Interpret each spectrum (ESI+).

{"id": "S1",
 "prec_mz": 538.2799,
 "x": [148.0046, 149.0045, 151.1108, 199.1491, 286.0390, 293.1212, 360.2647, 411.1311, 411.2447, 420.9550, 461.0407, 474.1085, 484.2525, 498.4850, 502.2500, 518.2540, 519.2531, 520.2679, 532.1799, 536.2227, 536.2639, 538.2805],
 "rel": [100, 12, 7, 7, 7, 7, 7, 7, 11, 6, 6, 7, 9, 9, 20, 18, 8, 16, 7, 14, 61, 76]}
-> C26H45NNaO7S+; most likely C26H45NO7S as [M+Na]+. No structure assigned. Likely class: Steroids and steroid derivatives. Estimated probability 0.95. Retention 5.2 min.
Peak assignments: 148.0046 C2H7NNaO3S+; 149.0045 C6H6NaOS+; 199.1491 C15H19+; 286.0390 C11H12NO6S+; 293.1212 C16H21O3S+; 520.2679 C26H43NNaO6S+ (loss of H2O); 538.2805 precursor
Ranked candidates for C26H45NO7S [M+Na]+: taurohyocholic acid, CC(CCC(=O)NCCS(=O)(=O)O)C1CCC2C3C(O)C(O)C4CC(O)CCC4(C)C3CCC12C: 0.08; CC(CCC(=O)NCCS(=O)(=O)O)C1CCC2C3CC(O)C4CC(O)CCC4(C)C3CC(O)C12C: 0.05; CC(CCC(=O)NCCS(=O)(=O)O)C1CCC2C3(O)CCC4CC(O)CCC4(C)C3CC(O)C12C: 0.04; not listed: 0.83

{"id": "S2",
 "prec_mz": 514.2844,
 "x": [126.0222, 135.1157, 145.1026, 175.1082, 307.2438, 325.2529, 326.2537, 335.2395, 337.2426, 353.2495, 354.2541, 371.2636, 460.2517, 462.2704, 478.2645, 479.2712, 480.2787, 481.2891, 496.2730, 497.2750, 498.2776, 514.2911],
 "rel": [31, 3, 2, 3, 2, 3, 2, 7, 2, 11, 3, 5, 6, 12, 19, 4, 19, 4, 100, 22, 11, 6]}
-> C26H44NO7S+; most likely C26H43NO7S as [M+H]+. No structure assigned. Likely class: Steroids and steroid derivatives. Estimated probability 0.86. Retention 5.3 min.
Peak assignments: 126.0222 C2H8NO3S+; 371.2636 C21H39O3S+; 460.2517 C26H38NO4S+ (loss of 3 H2O); 478.2645 C26H40NO5S+ (loss of 2 H2O); 496.2730 C26H42NO6S+ (loss of H2O)
Ranked candidates for C26H43NO7S [M+H]+: CC(CCC(=O)NCCS(=O)(=O)O)C1CCC2C3C(=O)C(O)C4CC(O)CCC4(C)C3CCC12C (in silico): 0.11; 7-oxo-taurodeoxycholate, CC(CCC(=O)NCCS(=O)(=O)O)C1CCC2C3C(=O)CC4CC(O)CCC4(C)C3CC(O)C12C: 0.09; not listed: 0.80

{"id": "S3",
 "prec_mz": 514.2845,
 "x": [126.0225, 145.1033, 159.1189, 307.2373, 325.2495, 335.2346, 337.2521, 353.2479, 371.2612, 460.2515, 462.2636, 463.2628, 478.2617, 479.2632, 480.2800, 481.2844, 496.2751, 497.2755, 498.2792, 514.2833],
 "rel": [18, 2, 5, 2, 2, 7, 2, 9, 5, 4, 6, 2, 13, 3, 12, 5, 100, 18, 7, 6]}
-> C26H44NO7S+; most likely C26H43NO7S as [M+H]+. No structure assigned. Likely class: Steroids and steroid derivatives. Estimated probability 0.86. Retention 5.3 min.
Peak assignments: 126.0225 C2H8NO3S+; 353.2479 C24H33O2+; 460.2515 C26H38NO4S+ (loss of 3 H2O); 478.2617 C26H40NO5S+ (loss of 2 H2O); 496.2751 C26H42NO6S+ (loss of H2O); 514.2833 precursor
Ranked candidates for C26H43NO7S [M+H]+: CC(CCC(=O)NCCS(=O)(=O)O)C1CCC2C3C(=O)C(O)C4CC(O)CCC4(C)C3CCC12C (in silico): 0.11; 7-oxo-taurodeoxycholate, CC(CCC(=O)NCCS(=O)(=O)O)C1CCC2C3C(=O)CC4CC(O)CCC4(C)C3CC(O)C12C: 0.09; not listed: 0.80

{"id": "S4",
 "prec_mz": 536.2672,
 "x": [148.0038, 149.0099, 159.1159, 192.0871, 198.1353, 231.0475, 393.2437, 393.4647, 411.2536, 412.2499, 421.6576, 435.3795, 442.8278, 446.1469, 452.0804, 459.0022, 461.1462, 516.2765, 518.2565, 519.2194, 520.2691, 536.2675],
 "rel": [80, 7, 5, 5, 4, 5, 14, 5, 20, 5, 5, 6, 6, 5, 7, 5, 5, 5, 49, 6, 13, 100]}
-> C26H43NNaO7S+; most likely C26H43NO7S as [M+Na]+. No structure assigned. Likely class: Steroids and steroid derivatives. Estimated probability 0.80. Retention 5.3 min.
Peak assignments: 192.0871 C7H14NO5+; 518.2565 C26H41NNaO6S+ (loss of H2O); 536.2675 precursor

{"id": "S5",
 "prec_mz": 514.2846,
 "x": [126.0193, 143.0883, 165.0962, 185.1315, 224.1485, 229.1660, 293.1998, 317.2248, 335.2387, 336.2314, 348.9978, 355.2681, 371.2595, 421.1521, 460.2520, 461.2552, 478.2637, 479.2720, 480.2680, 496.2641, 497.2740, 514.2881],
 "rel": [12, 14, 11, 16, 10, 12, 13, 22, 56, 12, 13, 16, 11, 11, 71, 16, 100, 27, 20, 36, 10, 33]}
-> C26H44NO7S+; most likely C26H43NO7S as [M+H]+. No structure assigned. Likely class: Steroids and steroid derivatives. Estimated probability 0.87. Retention 5.5 min.
Peak assignments: 126.0193 C5H4NO3+; 143.0883 C8H15S+; 185.1315 C14H17+; 293.1998 C17H27NO3+•; 317.2248 C24H29+; 336.2314 C23H30NO+; 355.2681 C21H39O2S+; 460.2520 C26H38NO4S+ (loss of 3 H2O); 478.2637 C26H40NO5S+ (loss of 2 H2O); 479.2720 C26H41NO5S+•; 514.2881 precursor
Ranked candidates for C26H43NO7S [M+H]+: 7-oxo-taurodeoxycholate, CC(CCC(=O)NCCS(=O)(=O)O)C1CCC2C3C(=O)CC4CC(O)CCC4(C)C3CC(O)C12C: 0.34; not listed: 0.66

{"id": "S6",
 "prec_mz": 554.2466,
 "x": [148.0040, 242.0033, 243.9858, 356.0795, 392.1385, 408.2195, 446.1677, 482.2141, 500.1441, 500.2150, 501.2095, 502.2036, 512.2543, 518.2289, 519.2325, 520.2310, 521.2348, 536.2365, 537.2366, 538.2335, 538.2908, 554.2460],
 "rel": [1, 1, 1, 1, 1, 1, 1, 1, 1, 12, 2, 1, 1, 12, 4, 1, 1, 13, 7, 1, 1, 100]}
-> Losses from the precursor: H2O to 536.2365, 2 H2O to 518.2289, 3 H2O to 500.2150. Retention 5.6 min.

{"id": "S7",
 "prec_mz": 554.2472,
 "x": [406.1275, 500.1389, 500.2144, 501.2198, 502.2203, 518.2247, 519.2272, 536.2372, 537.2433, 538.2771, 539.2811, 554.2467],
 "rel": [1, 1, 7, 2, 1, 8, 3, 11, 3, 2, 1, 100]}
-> Losses from the precursor: H2O to 536.2372, 2 H2O to 518.2247, 3 H2O to 500.2144. Ranked ion formulas (unconfirmed): C30H34F2N3O5+, score 0.15. Retention 5.6 min.

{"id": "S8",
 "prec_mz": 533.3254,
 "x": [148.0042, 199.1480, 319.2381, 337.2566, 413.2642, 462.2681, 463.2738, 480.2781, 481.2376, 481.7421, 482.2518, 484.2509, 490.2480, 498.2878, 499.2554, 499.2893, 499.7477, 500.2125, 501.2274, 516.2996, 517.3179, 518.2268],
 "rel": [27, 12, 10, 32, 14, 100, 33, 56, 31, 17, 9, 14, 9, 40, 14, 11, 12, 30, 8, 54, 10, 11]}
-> [M+NH4]+ of C26H45NO7S; probably Taurocholic acid, CC(CCC(=O)NCCS(=O)(=O)O)C1CCC2C3C(O)CC4CC(O)CCC4(C)C3CC(O)C12C or a near isomer. Likely class: Steroids and steroid derivatives. Estimated probability 0.80. Retention 5.6 min.
Peak assignments: 199.1480 C15H19+; 319.2381 C19H31N2O2+; 462.2681 C26H40NO4S+ (loss of H9NO3); 480.2781 C26H42NO5S+ (loss of 2 H2O + NH3); 498.2878 C26H44NO6S+ (loss of H2O + NH3); 516.2996 C26H46NO7S+ (loss of NH3)
Ranked candidates for C26H45NO7S [M+NH4]+: Taurocholic acid, CC(CCC(=O)NCCS(=O)(=O)O)C1CCC2C3C(O)CC4CC(O)CCC4(C)C3CC(O)C12C: 0.31; CC(CCC(=O)NCCS(=O)(=O)O)C1CCC2C3(O)CCC4CC(O)CCC4(C)C3CC(O)C12C: 0.09; CC(CCC(=O)NCCS(=O)(=O)O)C1CCC2C3C(O)CC4CC(O)CCC4(C)C3(O)CCC12C: 0.05; CC1CC(O)CC2CC(O)C3C(CC(O)C4(C)C(C(C)CCC(=O)NCCS(=O)(=O)O)CCC34)C12: 0.05; CC(CCC(=O)NCCS(=O)(=O)O)C1C(O)CC2C3C(O)CC4CC(O)CCC4(C)C3CCC21C: 0.04; not listed: 0.46

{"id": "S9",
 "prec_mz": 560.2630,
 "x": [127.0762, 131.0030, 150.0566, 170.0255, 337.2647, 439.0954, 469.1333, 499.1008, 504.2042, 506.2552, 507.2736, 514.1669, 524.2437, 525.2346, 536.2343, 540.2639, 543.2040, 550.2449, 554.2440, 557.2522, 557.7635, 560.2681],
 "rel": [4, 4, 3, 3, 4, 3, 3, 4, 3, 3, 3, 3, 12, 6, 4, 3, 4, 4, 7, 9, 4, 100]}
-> Losses from the precursor: 2 H2O to 524.2437. Low-mass fragments fit 127.0762 C7H11O2+. Retention 5.7 min.

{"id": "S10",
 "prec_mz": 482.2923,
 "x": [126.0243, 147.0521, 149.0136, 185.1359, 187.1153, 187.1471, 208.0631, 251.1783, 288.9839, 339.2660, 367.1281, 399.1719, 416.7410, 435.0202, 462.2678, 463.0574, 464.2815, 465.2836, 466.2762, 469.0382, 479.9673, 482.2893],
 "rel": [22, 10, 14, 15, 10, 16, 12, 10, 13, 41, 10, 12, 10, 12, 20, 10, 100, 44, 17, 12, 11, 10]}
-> Losses from the precursor: H2O to 464.2815. Retention 5.8 min.

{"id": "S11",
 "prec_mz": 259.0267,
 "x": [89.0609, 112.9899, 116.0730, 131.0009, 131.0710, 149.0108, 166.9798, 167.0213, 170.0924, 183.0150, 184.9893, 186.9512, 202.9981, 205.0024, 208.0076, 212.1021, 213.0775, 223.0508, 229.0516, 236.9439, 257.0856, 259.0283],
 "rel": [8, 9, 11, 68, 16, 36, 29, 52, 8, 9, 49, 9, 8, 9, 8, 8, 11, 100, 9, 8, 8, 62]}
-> Reads as metal adduct ion. Estimated probability 0.63. Retention 5.8 min.

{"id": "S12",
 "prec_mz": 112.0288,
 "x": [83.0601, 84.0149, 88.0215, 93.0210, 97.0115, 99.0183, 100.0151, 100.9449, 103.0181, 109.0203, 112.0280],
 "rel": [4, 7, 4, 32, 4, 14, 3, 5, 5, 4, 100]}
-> Unknown. Retention 5.8 min.

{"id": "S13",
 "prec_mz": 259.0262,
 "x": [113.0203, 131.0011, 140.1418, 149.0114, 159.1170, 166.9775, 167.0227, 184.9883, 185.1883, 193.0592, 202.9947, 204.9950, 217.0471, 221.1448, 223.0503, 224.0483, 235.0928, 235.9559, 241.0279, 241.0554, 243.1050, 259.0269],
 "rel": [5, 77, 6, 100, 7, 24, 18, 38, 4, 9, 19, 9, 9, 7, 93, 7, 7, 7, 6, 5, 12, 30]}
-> Reads as metal adduct ion. Estimated probability 0.63. Retention 5.8 min.

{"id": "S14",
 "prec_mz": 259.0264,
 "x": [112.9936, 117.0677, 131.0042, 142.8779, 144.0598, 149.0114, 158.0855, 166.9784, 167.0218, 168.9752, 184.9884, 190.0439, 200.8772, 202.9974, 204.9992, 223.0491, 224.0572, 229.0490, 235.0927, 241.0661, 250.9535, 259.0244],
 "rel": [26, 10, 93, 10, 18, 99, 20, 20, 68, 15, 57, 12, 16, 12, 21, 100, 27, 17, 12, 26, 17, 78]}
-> Reads as metal adduct ion. Estimated probability 0.63. Retention 5.9 min.

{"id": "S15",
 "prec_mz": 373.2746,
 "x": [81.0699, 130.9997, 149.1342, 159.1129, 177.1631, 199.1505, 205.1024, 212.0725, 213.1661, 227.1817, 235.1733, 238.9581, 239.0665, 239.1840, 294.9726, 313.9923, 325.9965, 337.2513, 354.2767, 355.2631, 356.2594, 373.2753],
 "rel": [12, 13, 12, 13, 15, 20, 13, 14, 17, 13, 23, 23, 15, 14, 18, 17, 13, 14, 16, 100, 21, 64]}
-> Tentative composition C24H37O3+. Much of the strong signal is not assigned to this ion. Retention 6.0 min.

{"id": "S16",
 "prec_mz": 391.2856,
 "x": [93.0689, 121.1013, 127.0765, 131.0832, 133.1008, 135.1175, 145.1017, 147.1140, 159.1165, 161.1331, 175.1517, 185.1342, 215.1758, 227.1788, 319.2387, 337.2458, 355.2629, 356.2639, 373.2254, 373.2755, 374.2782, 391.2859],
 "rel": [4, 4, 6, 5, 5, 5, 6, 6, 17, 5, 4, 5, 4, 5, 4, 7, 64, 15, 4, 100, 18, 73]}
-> Tentatively cholic acid, CC(CCC(=O)O)C1CCC2C3C(O)CC4CC(O)CCC4(C)C3CC(O)C12C or a related isomer (C24H40O5, [M+H-H2O]+). Likely class: Steroids and steroid derivatives. Estimated probability 0.57. Retention 6.2 min.
Peak assignments: 127.0765 C7H11O2+; 133.1008 C10H13+; 135.1175 C10H15+; 145.1017 C11H13+; 159.1165 C12H15+; 161.1331 C12H17+; 185.1342 C14H17+; 227.1788 C17H23+; 355.2629 C24H35O2+ (loss of 2 H2O); 373.2755 C24H37O3+ (loss of H2O); 391.2859 precursor
Ranked candidates: 3beta-Hydroxy-11-oxo-5beta-cholan-24-oic Acid, CC(CCC(=O)O)C1CCC2C3CCC4CC(O)CCC4(C)C3C(=O)CC12C as [M+H]+: 0.06; cholic acid, CC(CCC(=O)O)C1CCC2C3C(O)CC4CC(O)CCC4(C)C3CC(O)C12C as [M+H-H2O]+: 0.04; 3a,7k-chenodeoxy-cholic-acid, CC(CCC(=O)O)C1CCC2C3C(=O)CC4CC(O)CCC4(C)C3CCC12C as [M+H]+: 0.04; not listed: 0.86

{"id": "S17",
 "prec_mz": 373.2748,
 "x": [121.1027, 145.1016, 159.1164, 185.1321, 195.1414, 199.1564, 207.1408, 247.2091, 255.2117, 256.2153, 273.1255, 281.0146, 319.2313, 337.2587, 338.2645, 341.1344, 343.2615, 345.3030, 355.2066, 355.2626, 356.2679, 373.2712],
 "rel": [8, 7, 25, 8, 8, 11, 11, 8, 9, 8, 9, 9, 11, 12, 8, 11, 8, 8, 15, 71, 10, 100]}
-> The ion is C24H37O3+. Retention 6.2 min.

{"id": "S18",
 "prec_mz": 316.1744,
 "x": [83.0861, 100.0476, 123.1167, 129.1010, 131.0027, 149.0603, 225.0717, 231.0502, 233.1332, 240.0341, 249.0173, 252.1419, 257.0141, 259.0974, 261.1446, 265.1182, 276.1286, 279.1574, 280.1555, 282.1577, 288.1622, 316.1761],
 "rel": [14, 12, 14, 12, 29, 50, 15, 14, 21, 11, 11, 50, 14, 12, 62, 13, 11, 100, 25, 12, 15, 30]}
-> Low-mass fragments fit 123.1167 C9H15+, 83.0861 C6H11+. Retention 6.2 min.

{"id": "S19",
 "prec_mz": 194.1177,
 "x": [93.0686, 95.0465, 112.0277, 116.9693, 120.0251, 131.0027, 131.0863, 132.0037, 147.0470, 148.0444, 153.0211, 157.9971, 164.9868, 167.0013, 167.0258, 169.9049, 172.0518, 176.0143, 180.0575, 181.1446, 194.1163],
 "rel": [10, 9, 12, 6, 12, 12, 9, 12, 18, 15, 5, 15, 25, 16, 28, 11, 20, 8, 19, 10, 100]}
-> The ion is C11H16NO2+. Much of the strong signal is not assigned to this ion. Retention 6.3 min.

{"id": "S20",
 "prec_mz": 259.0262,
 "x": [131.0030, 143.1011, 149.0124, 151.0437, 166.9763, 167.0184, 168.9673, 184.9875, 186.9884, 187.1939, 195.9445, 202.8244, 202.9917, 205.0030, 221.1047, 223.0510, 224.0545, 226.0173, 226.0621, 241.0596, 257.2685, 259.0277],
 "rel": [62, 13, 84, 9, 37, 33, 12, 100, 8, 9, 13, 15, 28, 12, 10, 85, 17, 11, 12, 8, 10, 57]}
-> Reads as metal adduct ion. Estimated probability 0.63. Retention 6.4 min.

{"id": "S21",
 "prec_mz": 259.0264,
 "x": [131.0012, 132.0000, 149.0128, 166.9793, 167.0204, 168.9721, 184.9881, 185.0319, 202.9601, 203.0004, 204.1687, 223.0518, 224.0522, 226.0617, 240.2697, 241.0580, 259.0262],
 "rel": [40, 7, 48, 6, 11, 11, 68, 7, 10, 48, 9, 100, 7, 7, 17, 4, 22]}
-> Reads as metal adduct ion. Estimated probability 0.63. Retention 6.4 min.

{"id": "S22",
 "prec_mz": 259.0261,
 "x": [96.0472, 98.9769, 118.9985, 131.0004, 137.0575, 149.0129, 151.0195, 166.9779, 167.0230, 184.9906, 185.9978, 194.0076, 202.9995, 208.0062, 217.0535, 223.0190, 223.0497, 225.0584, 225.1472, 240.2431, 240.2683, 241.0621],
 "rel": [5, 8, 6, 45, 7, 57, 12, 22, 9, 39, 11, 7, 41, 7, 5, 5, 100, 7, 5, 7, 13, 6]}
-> Reads as metal adduct ion. Estimated probability 0.63. Retention 6.4 min.

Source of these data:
Sample origin: Mus musculus
Mass spectrometer: maXis
Study: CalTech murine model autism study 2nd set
